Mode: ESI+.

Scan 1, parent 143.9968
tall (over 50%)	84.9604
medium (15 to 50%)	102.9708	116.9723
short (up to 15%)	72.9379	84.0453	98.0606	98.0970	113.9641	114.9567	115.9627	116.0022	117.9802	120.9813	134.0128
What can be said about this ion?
Reads as inorganic or metal-containing ion. It comes off at 407 s.

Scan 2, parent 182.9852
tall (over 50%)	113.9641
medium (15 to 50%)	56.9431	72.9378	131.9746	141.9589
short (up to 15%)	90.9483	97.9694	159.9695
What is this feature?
Reads as inorganic or metal-containing ion. It comes off at 418 s.

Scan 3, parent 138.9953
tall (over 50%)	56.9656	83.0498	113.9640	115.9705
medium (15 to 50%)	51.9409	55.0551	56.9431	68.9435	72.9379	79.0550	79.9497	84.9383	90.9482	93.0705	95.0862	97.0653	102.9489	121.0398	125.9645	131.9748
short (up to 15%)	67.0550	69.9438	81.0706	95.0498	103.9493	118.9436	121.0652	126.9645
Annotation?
Reads as inorganic or metal-containing ion. A better scan would help confirm this. It comes off at 406 s.

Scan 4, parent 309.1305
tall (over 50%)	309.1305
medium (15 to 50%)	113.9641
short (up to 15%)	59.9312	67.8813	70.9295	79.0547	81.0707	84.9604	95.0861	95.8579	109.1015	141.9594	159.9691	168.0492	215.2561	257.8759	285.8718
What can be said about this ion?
Ion formula probably C11H21N2O8+. This spectrum alone may not be enough to confirm it. It comes off at 417 s.

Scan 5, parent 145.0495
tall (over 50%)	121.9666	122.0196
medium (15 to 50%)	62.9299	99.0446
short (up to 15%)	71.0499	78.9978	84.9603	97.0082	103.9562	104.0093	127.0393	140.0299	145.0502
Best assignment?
Composition C6H9O4+; not identified further. Some main peaks are unassigned, so the spectrum may be mixed. It comes off at 406 s.

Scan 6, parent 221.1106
tall (over 50%)	221.1112 [C12H17N2S+ precursor]
medium (15 to 50%)	81.0706 [C6H9+]	90.0378 [C3H8NS+]
short (up to 15%)	57.0707 [C4H9+]	58.0659 [C3H8N+]	67.0549 [C5H7+]	70.9695	79.0550 [C6H7+]	83.0862 [C6H11+]	84.9603	90.9773	91.0548 [C7H7+]	93.0700 [C7H9+]	95.0861 [C7H11+]	104.1069	105.0704 [C8H9+ from *c1c(C)cccc1C]	109.1017 [C8H13+]	111.0809	113.9645	119.0860 [C9H11+]	133.1013 [C10H13+ (C2H4N2S lost)]	137.0599	147.0916 [C9H11N2+ (C3H6S lost)]	161.0963	161.1330 [C12H17+ (N2S lost)]	164.0523	174.9852	203.1792
Identity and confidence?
[M+H]+ of C12H16N2S, probably Xylazine, Cc1cccc(C)c1NC1=NCCCS1. It comes off at 413 s.
Chance of each structure for C12H16N2S [M+H]+: Xylazine, Cc1cccc(C)c1NC1=NCCCS1: 89%; not listed: 11%

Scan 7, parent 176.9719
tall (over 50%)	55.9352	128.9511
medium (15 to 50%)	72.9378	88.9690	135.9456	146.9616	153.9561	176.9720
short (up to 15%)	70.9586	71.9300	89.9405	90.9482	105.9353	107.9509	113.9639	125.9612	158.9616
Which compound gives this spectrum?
Reads as inorganic or metal-containing ion. It comes off at 415 s.

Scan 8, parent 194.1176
tall (over 50%)	135.0444 [C8H7O2+ (C3H9N lost)]	194.1179 [C11H16NO2+ precursor]
medium (15 to 50%)	58.0660 [C3H8N+]	141.9706	170.9143	170.9731	188.9250
short (up to 15%)	82.9340	107.0496 [C7H7O+ (C4H9NO lost)]	118.9550	142.9784	147.9570	156.9575
What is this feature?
Likely formula C11H15NO2 ([M+H]+, ion C11H16NO2+). A better scan would help confirm this. It comes off at 417 s.

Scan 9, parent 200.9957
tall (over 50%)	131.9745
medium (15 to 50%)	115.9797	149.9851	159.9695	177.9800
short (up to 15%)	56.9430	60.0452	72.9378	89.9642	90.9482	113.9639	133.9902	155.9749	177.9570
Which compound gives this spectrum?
Reads as inorganic or metal-containing ion. It comes off at 416 s.

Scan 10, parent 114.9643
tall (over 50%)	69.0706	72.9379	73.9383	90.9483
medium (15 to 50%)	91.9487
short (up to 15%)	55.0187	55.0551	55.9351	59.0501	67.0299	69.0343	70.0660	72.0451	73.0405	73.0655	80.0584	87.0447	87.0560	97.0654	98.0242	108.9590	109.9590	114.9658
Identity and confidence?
No confident formula. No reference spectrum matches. It comes off at 410 s.

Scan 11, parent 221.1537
tall (over 50%)	57.0707 [C4H9+]	67.0549 [C5H7+]	81.0702 [C6H9+]	90.0378	95.0496 [C6H7O+]	95.0861 [C7H11+]	105.0704 [C8H9+]	109.1014 [C8H13+]	119.0860 [C9H11+]	221.1537 [C14H21O2+ precursor]
medium (15 to 50%)	55.0552 [C4H7+]	69.0706 [C5H9+]	79.0549 [C6H7+]	84.9602	90.9771	91.0548 [C7H7+]	109.0655 [C7H9O+]	113.9639	121.0651 [C8H9O+]	121.1016 [C9H13+]	133.1016 [C10H13+ (C4H8O2 lost)]	161.0957	161.1326 [C12H17+ (C2H4O2 lost)]	164.0529	174.9858	192.9127	203.1432 [C14H19O+ (H2O lost)]	210.9218
What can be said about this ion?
Composition C14H21O2+; not identified further. It comes off at 418 s.

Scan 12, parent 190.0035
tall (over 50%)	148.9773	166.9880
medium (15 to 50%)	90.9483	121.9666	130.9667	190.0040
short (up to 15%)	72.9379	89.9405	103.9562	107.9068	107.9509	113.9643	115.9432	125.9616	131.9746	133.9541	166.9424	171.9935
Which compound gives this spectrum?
Reads as inorganic or metal-containing ion. It comes off at 405 s.

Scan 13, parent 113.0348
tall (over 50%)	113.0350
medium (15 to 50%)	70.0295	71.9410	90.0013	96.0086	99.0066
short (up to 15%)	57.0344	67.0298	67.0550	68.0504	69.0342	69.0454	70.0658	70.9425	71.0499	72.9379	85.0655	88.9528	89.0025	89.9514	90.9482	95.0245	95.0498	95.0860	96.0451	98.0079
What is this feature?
[M+H]+ of C4H4N2O2, probably Uracil, O=c1cc[nH]c(=O)[nH]1. It comes off at 410 s.

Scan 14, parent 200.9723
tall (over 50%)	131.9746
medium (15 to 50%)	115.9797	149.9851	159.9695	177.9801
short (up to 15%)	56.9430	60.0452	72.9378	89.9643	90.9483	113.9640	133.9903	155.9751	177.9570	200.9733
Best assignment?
Reads as inorganic or metal-containing ion. It comes off at 413 s.

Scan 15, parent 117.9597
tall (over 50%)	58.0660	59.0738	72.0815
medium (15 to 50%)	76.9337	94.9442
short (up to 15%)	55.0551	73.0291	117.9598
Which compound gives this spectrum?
No confident formula. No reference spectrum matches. It comes off at 413 s.

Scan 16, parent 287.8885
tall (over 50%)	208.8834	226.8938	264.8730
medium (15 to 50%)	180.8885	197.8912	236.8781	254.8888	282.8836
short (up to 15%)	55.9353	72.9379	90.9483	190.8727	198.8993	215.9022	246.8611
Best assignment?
Reads as inorganic or metal-containing ion. It comes off at 416 s.

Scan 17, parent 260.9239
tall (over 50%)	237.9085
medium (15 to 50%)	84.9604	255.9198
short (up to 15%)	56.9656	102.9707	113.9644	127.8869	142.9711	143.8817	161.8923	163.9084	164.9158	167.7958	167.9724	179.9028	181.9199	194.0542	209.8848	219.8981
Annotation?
Reads as inorganic or metal-containing ion. It comes off at 416 s.

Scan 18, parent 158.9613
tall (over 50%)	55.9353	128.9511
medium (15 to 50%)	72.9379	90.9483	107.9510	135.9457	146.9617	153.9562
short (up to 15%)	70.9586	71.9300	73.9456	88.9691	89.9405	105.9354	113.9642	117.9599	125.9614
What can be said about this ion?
Reads as inorganic or metal-containing ion. It comes off at 412 s.

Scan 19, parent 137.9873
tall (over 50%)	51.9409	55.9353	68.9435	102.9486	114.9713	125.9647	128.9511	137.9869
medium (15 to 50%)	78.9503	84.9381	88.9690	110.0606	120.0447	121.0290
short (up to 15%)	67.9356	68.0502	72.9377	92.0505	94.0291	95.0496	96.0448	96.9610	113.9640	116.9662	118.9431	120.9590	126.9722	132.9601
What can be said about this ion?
Reads as inorganic or metal-containing ion. It comes off at 410 s.

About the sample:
Source: Mus musculus
Instrument: Q Exactive Plus
Method: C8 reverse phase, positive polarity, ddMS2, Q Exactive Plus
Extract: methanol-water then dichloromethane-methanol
Material: lung tissue
Health: healthy
Treatment: uninfected control
Latitude and longitude as deposited: 35.19 N, 97.44 W
Data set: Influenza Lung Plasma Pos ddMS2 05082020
